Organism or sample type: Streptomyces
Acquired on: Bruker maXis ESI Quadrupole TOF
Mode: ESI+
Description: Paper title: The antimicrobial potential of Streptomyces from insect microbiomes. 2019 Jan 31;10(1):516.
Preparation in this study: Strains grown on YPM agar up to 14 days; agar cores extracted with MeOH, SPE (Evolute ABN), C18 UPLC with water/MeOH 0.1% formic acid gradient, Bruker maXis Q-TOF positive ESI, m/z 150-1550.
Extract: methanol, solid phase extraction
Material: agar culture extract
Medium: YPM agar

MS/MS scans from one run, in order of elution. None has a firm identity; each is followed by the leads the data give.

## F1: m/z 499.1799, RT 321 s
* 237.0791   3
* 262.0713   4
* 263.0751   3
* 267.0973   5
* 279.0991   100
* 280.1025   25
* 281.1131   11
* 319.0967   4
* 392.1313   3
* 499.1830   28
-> Tentative composition C25H23N8O4+. Estimated probability 0.70.
Possible structures for C25H22N8O4 [M+H]+ (probability): Nc1nc2nc(-c3[nH]c4ccccc4c3CC3NC(=O)C(Cc4ccc(O)cc4)NC3=O)[nH]c2c(=O)[nH]1 39%; not listed 61%

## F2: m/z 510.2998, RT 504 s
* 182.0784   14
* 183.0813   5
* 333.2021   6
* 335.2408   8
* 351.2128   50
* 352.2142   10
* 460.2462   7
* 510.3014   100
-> Candidate ion formulas, none certain: C25H45NNaO8+ 0.16. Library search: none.

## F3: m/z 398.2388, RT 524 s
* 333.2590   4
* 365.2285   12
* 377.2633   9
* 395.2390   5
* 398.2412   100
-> Ion formula C21H33N3NaO3+; adduct and structure open. Another ion of the same compound would help confirm this.

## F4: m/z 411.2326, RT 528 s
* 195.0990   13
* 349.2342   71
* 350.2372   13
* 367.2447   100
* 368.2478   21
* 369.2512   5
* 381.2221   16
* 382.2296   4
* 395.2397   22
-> Losses from the precursor: CH2O to 381.2221, CO2 to 367.2447. Candidate ion formulas, none certain: C17H35N2O9+ 0.13. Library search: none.

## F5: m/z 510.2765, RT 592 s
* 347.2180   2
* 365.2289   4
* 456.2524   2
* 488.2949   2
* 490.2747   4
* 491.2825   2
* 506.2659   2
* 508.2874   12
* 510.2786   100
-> Losses from the precursor: HF to 490.2747, 3 H2O to 456.2524. Formula: undetermined. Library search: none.

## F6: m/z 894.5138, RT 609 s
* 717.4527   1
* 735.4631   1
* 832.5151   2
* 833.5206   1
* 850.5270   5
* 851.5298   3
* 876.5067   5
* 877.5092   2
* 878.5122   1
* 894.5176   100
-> Losses from the precursor: H2O to 876.5067, CO2 to 850.5270. Formula: undetermined. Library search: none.

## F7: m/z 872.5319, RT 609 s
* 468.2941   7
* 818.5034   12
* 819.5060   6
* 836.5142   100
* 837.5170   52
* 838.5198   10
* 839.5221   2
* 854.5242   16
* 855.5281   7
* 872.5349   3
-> Losses from the precursor: H2O to 854.5242, 2 H2O to 836.5142, 3 H2O to 818.5034. Formula: undetermined. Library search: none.

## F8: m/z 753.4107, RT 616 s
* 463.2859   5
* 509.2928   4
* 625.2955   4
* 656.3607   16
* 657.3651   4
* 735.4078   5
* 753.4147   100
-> Losses from the precursor: H2O to 735.4078. Candidate ion formulas, none certain: C50H57O6+ 0.09. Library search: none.

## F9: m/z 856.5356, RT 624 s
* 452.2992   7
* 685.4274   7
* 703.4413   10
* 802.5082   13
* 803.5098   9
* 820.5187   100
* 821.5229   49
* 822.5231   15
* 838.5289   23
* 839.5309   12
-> Losses from the precursor: H2O to 838.5289, 2 H2O to 820.5187, 3 H2O to 802.5082. Formula: undetermined. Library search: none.

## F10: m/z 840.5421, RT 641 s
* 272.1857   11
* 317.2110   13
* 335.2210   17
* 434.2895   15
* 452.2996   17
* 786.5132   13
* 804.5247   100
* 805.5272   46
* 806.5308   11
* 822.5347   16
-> Losses from the precursor: H2O to 822.5347, 2 H2O to 804.5247, 3 H2O to 786.5132. Formula: undetermined. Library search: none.

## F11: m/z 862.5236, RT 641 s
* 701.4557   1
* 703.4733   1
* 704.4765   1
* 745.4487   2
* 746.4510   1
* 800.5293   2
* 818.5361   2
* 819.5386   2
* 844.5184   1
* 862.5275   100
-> Losses from the precursor: H2O to 844.5184, CO2 to 818.5361. Formula: undetermined. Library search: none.

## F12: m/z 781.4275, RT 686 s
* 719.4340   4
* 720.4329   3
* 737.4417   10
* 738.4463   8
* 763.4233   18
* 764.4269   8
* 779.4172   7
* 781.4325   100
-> Losses from the precursor: H2O to 763.4233, CO2 to 737.4417. Formula: undetermined. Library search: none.

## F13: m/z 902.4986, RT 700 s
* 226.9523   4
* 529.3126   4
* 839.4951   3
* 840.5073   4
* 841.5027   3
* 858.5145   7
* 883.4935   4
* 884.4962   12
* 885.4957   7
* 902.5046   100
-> Losses from the precursor: H2O to 884.4962, CO2 to 858.5145. Formula: undetermined. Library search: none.

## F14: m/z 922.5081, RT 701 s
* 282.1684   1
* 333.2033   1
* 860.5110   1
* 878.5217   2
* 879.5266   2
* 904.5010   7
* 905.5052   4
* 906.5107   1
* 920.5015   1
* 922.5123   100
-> Losses from the precursor: H2O to 904.5010, CO2 to 878.5217. Formula: undetermined. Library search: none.

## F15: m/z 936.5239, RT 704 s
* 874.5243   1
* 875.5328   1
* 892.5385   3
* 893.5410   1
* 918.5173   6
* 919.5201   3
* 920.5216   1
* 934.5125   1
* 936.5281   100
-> Losses from the precursor: H2O to 918.5173, CO2 to 892.5385. Formula: undetermined. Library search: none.

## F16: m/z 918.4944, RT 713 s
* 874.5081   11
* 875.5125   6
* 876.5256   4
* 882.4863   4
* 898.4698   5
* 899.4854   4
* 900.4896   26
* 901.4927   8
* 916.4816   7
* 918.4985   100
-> Losses from the precursor: H2O to 900.4896, 2 H2O to 882.4863, CO2 to 874.5081. Formula: undetermined. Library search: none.

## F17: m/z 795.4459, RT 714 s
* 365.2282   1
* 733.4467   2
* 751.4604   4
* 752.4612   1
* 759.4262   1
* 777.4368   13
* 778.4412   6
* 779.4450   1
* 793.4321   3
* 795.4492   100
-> Losses from the precursor: H2O to 777.4368, CO2 to 751.4604. Formula: undetermined. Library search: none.

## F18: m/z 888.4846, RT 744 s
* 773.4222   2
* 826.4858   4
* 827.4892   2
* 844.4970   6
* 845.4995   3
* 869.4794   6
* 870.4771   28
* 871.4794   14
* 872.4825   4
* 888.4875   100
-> Losses from the precursor: H2O to 870.4771, CO2 to 844.4970. Formula: undetermined. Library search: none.

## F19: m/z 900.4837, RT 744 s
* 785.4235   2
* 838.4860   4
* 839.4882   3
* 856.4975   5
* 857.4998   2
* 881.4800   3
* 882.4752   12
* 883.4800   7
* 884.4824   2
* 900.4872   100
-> Losses from the precursor: H2O to 882.4752, CO2 to 856.4975. Formula: undetermined. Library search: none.

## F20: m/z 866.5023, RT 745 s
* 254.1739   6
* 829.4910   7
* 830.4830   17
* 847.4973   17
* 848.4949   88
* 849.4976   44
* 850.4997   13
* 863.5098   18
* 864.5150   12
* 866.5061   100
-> Losses from the precursor: H2O to 848.4949, 2 H2O to 830.4830. Formula: undetermined. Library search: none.

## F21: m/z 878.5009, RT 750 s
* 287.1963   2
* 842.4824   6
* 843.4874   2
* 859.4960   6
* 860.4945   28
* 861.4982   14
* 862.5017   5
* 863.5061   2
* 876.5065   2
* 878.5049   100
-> Losses from the precursor: H2O to 860.4945, 2 H2O to 842.4824. Formula: undetermined. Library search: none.

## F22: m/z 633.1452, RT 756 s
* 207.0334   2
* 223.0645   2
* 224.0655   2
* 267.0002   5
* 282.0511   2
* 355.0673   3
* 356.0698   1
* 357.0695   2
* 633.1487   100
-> Likely siloxane background ion. Estimated probability 0.95.

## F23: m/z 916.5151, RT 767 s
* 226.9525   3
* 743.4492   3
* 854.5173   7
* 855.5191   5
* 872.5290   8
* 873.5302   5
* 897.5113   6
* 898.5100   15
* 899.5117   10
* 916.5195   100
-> Losses from the precursor: H2O to 898.5100, CO2 to 872.5290. Formula: undetermined. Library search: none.

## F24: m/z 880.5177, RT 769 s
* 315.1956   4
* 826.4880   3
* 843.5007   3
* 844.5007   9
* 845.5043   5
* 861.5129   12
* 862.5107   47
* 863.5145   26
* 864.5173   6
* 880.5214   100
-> Losses from the precursor: H2O to 862.5107, 2 H2O to 844.5007. Formula: undetermined. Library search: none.

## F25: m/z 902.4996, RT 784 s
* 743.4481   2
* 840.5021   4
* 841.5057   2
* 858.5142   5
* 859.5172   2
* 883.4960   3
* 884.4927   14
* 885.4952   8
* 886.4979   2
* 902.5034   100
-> Losses from the precursor: H2O to 884.4927, CO2 to 858.5142. Formula: undetermined. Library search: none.

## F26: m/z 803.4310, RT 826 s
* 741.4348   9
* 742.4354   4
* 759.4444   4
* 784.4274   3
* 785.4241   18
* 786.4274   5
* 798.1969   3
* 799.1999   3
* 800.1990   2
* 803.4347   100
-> Losses from the precursor: H2O to 785.4241, CO2 to 759.4444. Formula: undetermined. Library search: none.
